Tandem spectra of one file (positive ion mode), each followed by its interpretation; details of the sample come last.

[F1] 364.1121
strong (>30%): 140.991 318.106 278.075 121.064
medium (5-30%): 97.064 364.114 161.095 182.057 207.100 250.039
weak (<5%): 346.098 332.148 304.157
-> Ion formula probably C19H21ClNO4+. The selected precursor is its M+2 isotope peak. RT = 7.6 min

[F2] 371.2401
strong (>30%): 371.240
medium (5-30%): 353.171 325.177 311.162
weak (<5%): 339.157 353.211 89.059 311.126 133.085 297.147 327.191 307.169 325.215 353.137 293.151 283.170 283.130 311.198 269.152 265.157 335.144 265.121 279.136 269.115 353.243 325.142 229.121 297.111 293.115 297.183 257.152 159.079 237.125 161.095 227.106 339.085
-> Ion formula probably C18H36NaO6+. Another ion of the same compound would help confirm this. RT = 7.7 min

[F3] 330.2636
strong (>30%): 330.263 [C18H36NO4+ precursor] 270.242 [C16H32NO2+]
medium (5-30%): 116.070 [C5H10NO2+]
-> Ion C18H36NO4+, likely [M+H]+ of C18H35NO4; structure open. RT = 7.7 min.
Chance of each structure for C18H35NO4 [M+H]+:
  CCCCCCCCCCCCNC(C(=O)O)C(C)OC(C)=O (0.30)
  3-[2-carboxyethyl(dodecyl)amino]propanoic acid, CCCCCCCCCCCCN(CCC(=O)O)CCC(=O)O (0.13)
  other (0.57)

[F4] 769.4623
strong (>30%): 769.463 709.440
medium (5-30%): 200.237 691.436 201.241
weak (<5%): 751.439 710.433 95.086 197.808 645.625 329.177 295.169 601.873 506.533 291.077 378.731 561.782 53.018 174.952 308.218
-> Mass differences fit C2H4O2 to 709.440. Low-mass fragments fit 95.086 C7H11+. RT = 7.8 min

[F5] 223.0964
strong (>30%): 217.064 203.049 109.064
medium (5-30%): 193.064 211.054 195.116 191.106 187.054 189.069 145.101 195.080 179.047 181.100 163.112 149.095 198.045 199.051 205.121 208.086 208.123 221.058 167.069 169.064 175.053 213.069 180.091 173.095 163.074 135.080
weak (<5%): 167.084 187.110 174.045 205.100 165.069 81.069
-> Composition C12H15O4+; not identified further. A better scan would help confirm this. RT = 7.8 min

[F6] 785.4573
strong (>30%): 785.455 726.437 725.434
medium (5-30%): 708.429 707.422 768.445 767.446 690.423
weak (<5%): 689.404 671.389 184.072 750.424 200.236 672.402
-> Mass differences fit H2O to 767.446, C2H4O2 to 725.434. RT = 7.8 min

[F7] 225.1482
strong (>30%): 225.148 [C13H21O3+ precursor]
medium (5-30%): 147.116 [C11H15+] 219.080 133.101 [C10H13+] 205.064 165.127 [C11H17O+]
weak (<5%): 193.121 [C12H17O2+] 197.132 197.096 177.069 183.116 109.064 [C7H9O+] 105.069 [C8H9+] 175.111 [C12H15O+] 213.070 151.112 [C10H15O+] 91.054 [C7H7+] 169.101 210.104 207.138 [C13H19O2+] 151.076 [C9H11O2+] 119.085 [C9H11+] 201.069 200.063 210.140 207.117 93.070 [C7H9+] 123.117 [C9H15+] 165.091 139.075 [C8H11O2+] 141.091 [C8H13O2+] 121.101 [C9H13+] 157.102 [C12H13+] 123.081 [C8H11O+]
-> Ion C13H21O3+, likely [M+H]+ of C13H20O3; structure open. RT = 7.9 min.
Chance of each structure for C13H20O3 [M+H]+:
  Methyl jasmonate, CCC=CCC1C(=O)CCC1CC(=O)OC (0.25)
  CCC=CCC12OC1CCC2CC(=O)OC (0.05)
  other (0.70)

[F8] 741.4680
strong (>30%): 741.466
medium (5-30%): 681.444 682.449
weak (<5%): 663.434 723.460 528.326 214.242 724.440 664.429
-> Ion formula probably C45H66NaO7+. A better scan would help confirm this. RT = 7.9 min

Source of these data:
Source given for the study: environmental samples
MS platform: LTQ Orbitrap Elite
Sample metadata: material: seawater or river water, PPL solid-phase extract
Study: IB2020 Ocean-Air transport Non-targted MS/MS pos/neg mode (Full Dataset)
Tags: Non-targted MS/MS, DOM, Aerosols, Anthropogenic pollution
